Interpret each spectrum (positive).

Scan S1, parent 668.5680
83.0606 : 7; 85.1014 : 28 C6H13+; 87.0445 : 4; 89.0598 : 100; 90.9767 : 6; 133.0860 : 59; 141.1637 : 4; 158.9650 : 5; 177.1121 : 21; 226.9524 : 12; 283.2633 : 4; 311.2958 : 5 C20H39O2+; 371.2278 : 16 C16H35O9+; 447.2676 : 3; 447.3466 : 4; 511.3895 : 5; 668.5659 : 19 C36H78NO9+ (precursor)
Annotation: Likely formula C36H74O9 ([M+NH4]+, ion C36H78NO9+). Eluted at 777 s.
Possible structures for C36H74O9 [M+NH4]+ (probability): CCCCCCCCCCOCCOCCOCCOCCOCCOCCOCCOCCOCCCCCCCCCC, p=0.26 | CCCCCCCCCCCCCCCCCCCCOCCOCCOCCOCCOCCOCCOCCOCCO (in silico), p=0.07 | not listed, p=0.67

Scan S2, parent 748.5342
98.0602 : 8 C5H8NO+; 121.1642 : 2; 182.0820 : 16 C9H12NO3+; 200.0925 : 16 C9H14NO4+; 210.0760 : 7 C10H12NO4+; 211.0599 : 3 C10H11O5+; 228.0875 : 13 C10H14NO5+; 312.1460 : 7 C15H22NO6+; 312.2176 : 8 C17H30NO4+; 366.0718 : 2; 396.2749 : 3 C22H38NO5+; 402.2616 : 3 C22H37NNaO4+; 554.4059 : 8; 576.3895 : 9 C31H55NNaO7+; 643.0139 : 2; 666.5285 : 14; 688.5139 : 47 C39H71NNaO7+ (loss of C2H4O2); 748.5344 : 100 C41H75NNaO9+ (precursor)
Annotation: Best ion formula, uncertain: C41H75NNaO9+. Eluted at 739 s.

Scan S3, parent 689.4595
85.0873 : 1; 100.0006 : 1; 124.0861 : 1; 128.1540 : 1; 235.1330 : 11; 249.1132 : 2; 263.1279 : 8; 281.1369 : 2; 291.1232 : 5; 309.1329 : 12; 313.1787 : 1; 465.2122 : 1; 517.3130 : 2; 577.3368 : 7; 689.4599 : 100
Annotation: Tentative formulas, best first: C38H66NaO9+ 0.28. Eluted at 755 s.

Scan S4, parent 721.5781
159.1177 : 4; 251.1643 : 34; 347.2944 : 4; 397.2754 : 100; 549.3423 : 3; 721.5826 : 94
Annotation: Tentative formulas, best first: C47H77O5+ 0.64. Top candidate: [M+H]+ of C47H76O5. Assuming C47H77O5+: fragment formulas: 397.2754 C26H37O3+, 347.2944 C23H39O2+, 251.1643 C15H23O3+, 159.1177 C12H15+. Eluted at 734 s.

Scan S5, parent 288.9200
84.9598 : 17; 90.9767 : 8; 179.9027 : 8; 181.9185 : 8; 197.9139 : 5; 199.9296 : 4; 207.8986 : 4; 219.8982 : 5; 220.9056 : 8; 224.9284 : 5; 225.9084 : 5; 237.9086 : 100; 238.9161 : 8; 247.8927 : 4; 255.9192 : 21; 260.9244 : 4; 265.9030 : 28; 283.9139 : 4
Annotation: Likely inorganic or metal-containing ion. Eluted at 795 s.

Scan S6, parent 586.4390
306.1254 : 16 C16H21NO3P+; 362.1892 : 32 C20H29NO3P+; 418.2509 : 44 C24H37NO3P+; 474.3134 : 100 C28H45NO3P+; 530.3759 : 40 C32H53NO3P+ (loss of C4H8)
Annotation: Likely formula C36H60NO3P ([M+H]+, ion C36H61NO3P+). Likely class: Benzene and substituted derivatives. Eluted at 778 s.
Possible structures for C36H60NO3P [M+H]+ (probability): CCCCN(CCCC)P(=O)(Oc1ccc(C(C)(C)C)cc1C(C)(C)C)Oc1ccc(C(C)(C)C)cc1C(C)(C)C (in silico), p=0.11 | CC(C)(C)c1cc(C(C)(C)C)c(OP(N)(=O)Oc2c(C(C)(C)C)cc(C(C)(C)C)cc2C(C)(C)C)c(C(C)(C)C)c1 (in silico), p=0.03 | not listed, p=0.86

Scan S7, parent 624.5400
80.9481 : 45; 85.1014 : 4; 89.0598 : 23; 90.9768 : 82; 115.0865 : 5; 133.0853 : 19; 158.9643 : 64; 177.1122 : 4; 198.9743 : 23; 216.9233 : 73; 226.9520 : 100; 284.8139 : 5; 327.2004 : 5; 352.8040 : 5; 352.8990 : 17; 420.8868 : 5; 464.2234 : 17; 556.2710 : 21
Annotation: Likely inorganic or metal-containing ion. Eluted at 783 s.

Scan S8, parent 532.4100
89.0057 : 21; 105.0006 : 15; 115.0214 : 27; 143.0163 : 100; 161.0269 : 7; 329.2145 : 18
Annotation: Likely CCCCCCCCCCCCOC(=O)CCSCCC(=O)OCCCCCCC(O)CCCCC or a close isomer (C30H58O5S, [M+H]+). The selected precursor is its M+1 isotope peak. Eluted at 756 s.

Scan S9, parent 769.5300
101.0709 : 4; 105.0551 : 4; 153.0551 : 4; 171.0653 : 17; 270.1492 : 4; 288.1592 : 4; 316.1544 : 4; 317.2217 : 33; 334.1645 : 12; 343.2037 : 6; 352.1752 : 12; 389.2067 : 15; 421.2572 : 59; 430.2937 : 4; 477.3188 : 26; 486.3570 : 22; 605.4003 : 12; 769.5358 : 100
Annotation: By mass alone: 153.0551 C8H9O3+, 105.0551 C4H9O3+, 101.0709 C4H9N2O+. Eluted at 734 s.

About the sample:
Species: Pseudo-nitzschia delicatissima
MS platform: Q-Exactive
Run details: extract: unfiltered; material: culture dissolved organic matter
Data set: Pseudonitzschia Metabolomes
Accession: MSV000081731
